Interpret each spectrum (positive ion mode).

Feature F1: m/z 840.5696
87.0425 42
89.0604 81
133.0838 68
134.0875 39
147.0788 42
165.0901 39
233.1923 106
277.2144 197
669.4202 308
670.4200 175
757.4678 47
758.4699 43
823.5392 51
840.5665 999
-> Composition C42H82NO15+; not identified further. This scan alone may not settle the call. RT 13.4 min.

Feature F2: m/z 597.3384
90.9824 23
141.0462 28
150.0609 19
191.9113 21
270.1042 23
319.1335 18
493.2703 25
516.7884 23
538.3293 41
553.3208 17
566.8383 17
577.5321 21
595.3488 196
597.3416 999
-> Composition C30H54KO9+; not identified further. This ion alone may not settle the call. RT 13.4 min.

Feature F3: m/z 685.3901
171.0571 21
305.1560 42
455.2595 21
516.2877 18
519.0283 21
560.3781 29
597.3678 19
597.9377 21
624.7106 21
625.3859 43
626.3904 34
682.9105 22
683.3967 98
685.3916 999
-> Composition C34H62KO11+; not identified further. This ion alone may not settle the call. RT 13.4 min.

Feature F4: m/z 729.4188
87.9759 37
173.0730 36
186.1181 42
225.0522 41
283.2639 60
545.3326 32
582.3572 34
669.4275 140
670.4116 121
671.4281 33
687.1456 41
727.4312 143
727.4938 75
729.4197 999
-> Composition C36H66KO12+; not identified further. This ion alone may not settle the call. RT 13.4 min.

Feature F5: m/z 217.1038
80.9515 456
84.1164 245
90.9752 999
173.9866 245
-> Reads as inorganic or metal-containing ion. Confidence 0.80. RT 13.4 min.

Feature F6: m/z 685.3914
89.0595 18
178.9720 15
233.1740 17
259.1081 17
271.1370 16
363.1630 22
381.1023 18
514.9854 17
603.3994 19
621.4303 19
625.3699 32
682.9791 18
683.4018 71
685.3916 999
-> Composition C34H62KO11+; not identified further. This ion alone may not settle the call. RT 13.4 min.

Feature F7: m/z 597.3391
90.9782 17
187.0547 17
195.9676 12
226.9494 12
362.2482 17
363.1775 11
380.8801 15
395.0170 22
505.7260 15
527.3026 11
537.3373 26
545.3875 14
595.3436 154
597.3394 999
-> Composition C30H54KO9+; not identified further. This ion alone may not settle the call. RT 13.4 min.

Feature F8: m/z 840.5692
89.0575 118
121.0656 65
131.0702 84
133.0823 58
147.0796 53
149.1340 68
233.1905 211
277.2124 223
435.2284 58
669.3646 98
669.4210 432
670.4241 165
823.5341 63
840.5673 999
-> Composition C42H82NO15+; not identified further. This scan alone may not settle the call. Confidence 0.97. RT 13.5 min.
Peak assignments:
- 121.0656: C8H9O+
- 131.0702: C6H11O3+
- 147.0796: C10H11O+
- 233.1905: C16H25O+
- 435.2284: C31H31O2+
- 669.3646: C31H57O15+
- 823.5341: C42H79O15+ (NH3 lost)
- 840.5673: C42H82NO15+ (precursor)

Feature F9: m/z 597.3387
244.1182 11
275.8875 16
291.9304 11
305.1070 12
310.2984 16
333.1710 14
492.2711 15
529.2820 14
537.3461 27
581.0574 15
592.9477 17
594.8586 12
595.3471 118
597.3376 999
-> Composition C30H54KO9+; not identified further. This ion alone may not settle the call. RT 13.5 min.

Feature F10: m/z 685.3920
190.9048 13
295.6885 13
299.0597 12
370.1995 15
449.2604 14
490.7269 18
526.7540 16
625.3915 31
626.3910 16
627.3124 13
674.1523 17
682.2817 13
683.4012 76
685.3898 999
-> Composition C34H62KO11+; not identified further. This ion alone may not settle the call. RT 13.5 min.

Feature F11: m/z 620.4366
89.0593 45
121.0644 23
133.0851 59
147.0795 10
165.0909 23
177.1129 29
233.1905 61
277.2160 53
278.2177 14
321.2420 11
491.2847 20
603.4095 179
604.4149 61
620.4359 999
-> Tentatively Igepal CA, CC(C)(C)CC(C)(C)c1ccc(OCCOCCOCCOCCOCCOCCOCCOCCOCCO)cc1 (C32H58O10, [M+NH4]+). Confidence 0.60. RT 13.5 min.
Peak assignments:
- 89.0593: C4H9O2+
- 121.0644: C8H9O+
- 133.0851: C6H13O3+
- 147.0795: C10H11O+
- 165.0909: C10H13O2+
- 177.1129: C8H17O4+
- 233.1905: C16H25O+
- 277.2160: C18H29O2+
- 321.2420: C20H33O3+
- 491.2847: C24H43O10+
- 603.4095: C32H59O10+ (NH3 lost)
- 620.4359: C32H62NO10+ (precursor)
Ranked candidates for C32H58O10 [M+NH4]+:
- Igepal CA, CC(C)(C)CC(C)(C)c1ccc(OCCOCCOCCOCCOCCOCCOCCOCCOCCO)cc1 (0.60)
- CCCCCCCCc1ccc(OCCOCCOCCOCCOCCOCCOCCOCCOCCO)cc1 (0.13)
- none of these (0.27)

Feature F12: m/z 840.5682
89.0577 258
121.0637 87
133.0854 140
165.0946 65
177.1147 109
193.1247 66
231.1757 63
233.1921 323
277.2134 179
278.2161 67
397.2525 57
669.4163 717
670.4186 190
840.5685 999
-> Composition C42H82NO15+; not identified further. This scan alone may not settle the call. RT 13.5 min.

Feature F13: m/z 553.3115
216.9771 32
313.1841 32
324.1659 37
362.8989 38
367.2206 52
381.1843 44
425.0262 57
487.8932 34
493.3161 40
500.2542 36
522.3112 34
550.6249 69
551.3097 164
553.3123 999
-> Best ion formula, uncertain: C28H50KO8+. This ion alone may not settle the call. RT 13.5 min.

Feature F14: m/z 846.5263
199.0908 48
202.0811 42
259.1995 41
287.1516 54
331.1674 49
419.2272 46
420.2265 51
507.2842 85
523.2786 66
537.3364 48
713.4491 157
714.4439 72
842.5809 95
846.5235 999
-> Composition C36H80NO20+; not identified further. This ion alone may not settle the call. RT 13.5 min.

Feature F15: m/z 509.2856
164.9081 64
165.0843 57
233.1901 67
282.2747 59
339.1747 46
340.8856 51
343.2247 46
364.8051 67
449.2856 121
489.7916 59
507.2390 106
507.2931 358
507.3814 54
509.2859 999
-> Composition C26H46KO7+; not identified further. This ion alone may not settle the call. RT 13.5 min.

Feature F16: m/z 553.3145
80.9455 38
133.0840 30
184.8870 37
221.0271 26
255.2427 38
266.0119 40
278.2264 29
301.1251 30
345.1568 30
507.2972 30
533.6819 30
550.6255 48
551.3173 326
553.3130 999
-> Best ion formula, uncertain: C28H50KO8+. This ion alone may not settle the call. RT 13.5 min.

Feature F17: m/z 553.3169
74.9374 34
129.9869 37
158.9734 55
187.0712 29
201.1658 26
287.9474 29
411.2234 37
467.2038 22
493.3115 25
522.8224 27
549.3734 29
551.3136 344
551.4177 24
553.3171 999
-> Best ion formula, uncertain: C28H50KO8+. This ion alone may not settle the call. RT 13.5 min.

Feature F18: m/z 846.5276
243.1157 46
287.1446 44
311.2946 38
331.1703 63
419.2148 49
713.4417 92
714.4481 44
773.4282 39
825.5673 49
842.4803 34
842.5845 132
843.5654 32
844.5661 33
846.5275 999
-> Composition C36H80NO20+; not identified further. This ion alone may not settle the call. RT 13.5 min.

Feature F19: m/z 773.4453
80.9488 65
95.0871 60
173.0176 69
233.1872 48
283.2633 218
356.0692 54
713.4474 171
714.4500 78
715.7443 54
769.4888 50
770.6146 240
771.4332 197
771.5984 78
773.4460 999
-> Best ion formula, uncertain: C38H70KO13+. This ion alone may not settle the call. RT 13.6 min.

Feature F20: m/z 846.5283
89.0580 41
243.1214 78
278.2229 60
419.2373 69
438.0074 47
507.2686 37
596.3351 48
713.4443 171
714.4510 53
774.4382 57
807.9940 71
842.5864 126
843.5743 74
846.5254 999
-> Composition C36H80NO20+; not identified further. This ion alone may not settle the call. RT 13.6 min.

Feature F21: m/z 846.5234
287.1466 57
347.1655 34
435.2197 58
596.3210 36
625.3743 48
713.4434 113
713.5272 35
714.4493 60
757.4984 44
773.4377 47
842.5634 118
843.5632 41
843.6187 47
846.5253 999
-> Composition C36H80NO20+; not identified further. This ion alone may not settle the call. RT 13.6 min.

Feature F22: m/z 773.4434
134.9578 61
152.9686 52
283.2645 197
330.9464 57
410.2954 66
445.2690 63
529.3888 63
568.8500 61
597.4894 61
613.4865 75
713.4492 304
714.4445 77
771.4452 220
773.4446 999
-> Best ion formula, uncertain: C41H66NaO12+. This scan alone may not settle the call. RT 13.6 min.

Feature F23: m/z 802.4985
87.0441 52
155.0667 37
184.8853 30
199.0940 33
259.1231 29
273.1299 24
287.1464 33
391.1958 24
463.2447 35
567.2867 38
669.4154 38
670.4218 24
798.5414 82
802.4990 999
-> Fragments with one fitting formula: 87.0441 C4H7O2+. RT 13.6 min.

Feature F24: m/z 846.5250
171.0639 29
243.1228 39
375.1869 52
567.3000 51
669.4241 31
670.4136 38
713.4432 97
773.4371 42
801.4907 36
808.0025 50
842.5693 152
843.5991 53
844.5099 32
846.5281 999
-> Composition C36H80NO20+; not identified further. This ion alone may not settle the call. RT 13.6 min.

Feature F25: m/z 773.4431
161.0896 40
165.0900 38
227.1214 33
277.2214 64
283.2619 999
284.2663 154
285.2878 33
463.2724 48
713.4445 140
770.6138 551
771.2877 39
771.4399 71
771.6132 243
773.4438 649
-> Best ion formula, uncertain: C41H66NaO12+. This scan alone may not settle the call. Confidence 0.72. RT 13.6 min.
Peak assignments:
- 283.2619: C18H35O2+
- 773.4438: C41H66NaO12+ (precursor)
Ranked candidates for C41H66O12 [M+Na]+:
- alpha-Hederin, CC1OC(OC2C(OC3CCC4(C)C(CCC5(C)C4CC=C4C6CC(C)(C)CCC6(C(=O)O)CCC45C)C3(C)CO)OCC(O)C2O)C(O)C(O)C1O (0.14)
- none of these (0.86)

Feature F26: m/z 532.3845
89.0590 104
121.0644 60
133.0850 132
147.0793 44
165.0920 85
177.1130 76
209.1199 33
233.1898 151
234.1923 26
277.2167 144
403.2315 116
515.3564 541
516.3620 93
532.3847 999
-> Likely CC(C)(C)CC(C)(C)c1ccc(OCCOCCOCCOCCOCCOCCOCCO)cc1 (C28H50O8, [M+NH4]+). Class: Benzene and substituted derivatives. Confidence 0.75. RT 13.6 min.
Peak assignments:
- 121.0644: C8H9O+
- 147.0793: C10H11O+
- 165.0920: C10H13O2+
- 233.1898: C16H25O+ (*CCOc1ccc(C(C)(C)CC(C)(C)C)cc1)
- 277.2167: C18H29O2+ (*CCOCCOc1ccc(C(C)(C)CC(C)(C)C)cc1)
- 403.2315: C20H35O8+ (*c1ccc(OCCOCCOCCOCCOCCOCCOCCO)cc1)
- 515.3564: C28H51O8+ (NH3 lost)
- 532.3847: C28H54NO8+ (precursor)
Ranked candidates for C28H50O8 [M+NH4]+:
- CC(C)(C)CC(C)(C)c1ccc(OCCOCCOCCOCCOCCOCCOCCO)cc1 (0.75)
- CCCCCC(C)(C)c1ccc(OCCOCCOCCOCCOCCOCCOCCO)cc1 (0.04)
- none of these (0.21)

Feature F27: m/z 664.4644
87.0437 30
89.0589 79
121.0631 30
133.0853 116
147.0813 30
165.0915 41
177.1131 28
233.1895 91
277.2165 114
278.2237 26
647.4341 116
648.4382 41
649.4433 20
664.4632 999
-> Tentatively Oxtoxynol-10, CC(C)(C)CC(C)(C)c1ccc(OCCOCCOCCOCCOCCOCCOCCOCCOCCOCCO)cc1 (C34H62O11, [M+NH4]+). Confidence 0.59. RT 13.6 min.
Peak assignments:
- 87.0437: C4H7O2+
- 89.0589: C4H9O2+
- 121.0631: C8H9O+
- 133.0853: C6H13O3+
- 147.0813: C10H11O+
- 165.0915: C10H13O2+
- 177.1131: C8H17O4+
- 233.1895: C16H25O+
- 277.2165: C18H29O2+
- 647.4341: C34H63O11+ (NH3 lost)
- 664.4632: C34H66NO11+ (precursor)
Ranked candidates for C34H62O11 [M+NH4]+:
- Oxtoxynol-10, CC(C)(C)CC(C)(C)c1ccc(OCCOCCOCCOCCOCCOCCOCCOCCOCCOCCO)cc1 (0.59)
- CCCCCCCCc1ccc(OCCOCCOCCOCCOCCOCCOCCOCCOCCOCCO)cc1 (0.10)
- CCCCCC(C)(C)c1ccc(OCCOCCOCCOCCOCCOCCOCCOCCOCCOCCO)cc1 (0.04)
- none of these (0.27)

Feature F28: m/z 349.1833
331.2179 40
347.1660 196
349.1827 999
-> Composition C14H30NaO8+; not identified further. This ion alone may not settle the call. RT 13.6 min.

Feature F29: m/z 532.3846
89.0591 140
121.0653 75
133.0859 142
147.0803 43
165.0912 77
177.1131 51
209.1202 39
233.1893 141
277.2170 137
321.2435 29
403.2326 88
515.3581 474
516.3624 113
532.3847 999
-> Likely CC(C)(C)CC(C)(C)c1ccc(OCCOCCOCCOCCOCCOCCOCCO)cc1 (C28H50O8, [M+NH4]+). Confidence 0.76. RT 13.7 min.
Peak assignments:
- 121.0653: C8H9O+
- 147.0803: C10H11O+
- 165.0912: C10H13O2+
- 233.1893: C16H25O+ (*CCOc1ccc(C(C)(C)CC(C)(C)C)cc1)
- 277.2170: C18H29O2+ (*CCOCCOc1ccc(C(C)(C)CC(C)(C)C)cc1)
- 403.2326: C20H35O8+ (*c1ccc(OCCOCCOCCOCCOCCOCCOCCO)cc1)
- 515.3581: C28H51O8+ (NH3 lost)
- 532.3847: C28H54NO8+ (precursor)
Ranked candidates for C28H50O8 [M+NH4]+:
- CC(C)(C)CC(C)(C)c1ccc(OCCOCCOCCOCCOCCOCCOCCO)cc1 (0.76)
- CCCCCC(C)(C)c1ccc(OCCOCCOCCOCCOCCOCCOCCO)cc1 (0.04)
- none of these (0.20)

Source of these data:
Species: Citrus sinensis
Mass spectrometer: maXis 4G
Study design: Leaf tissues from one branch of a Bridal Sachet sweet orange plant were sampled for a 3D leaf metabolite mapping experiment. Healthy and HLB (citrus greening)-infected plants were sampled.
Material: leaf
Extract: ethanol (100%)
Project: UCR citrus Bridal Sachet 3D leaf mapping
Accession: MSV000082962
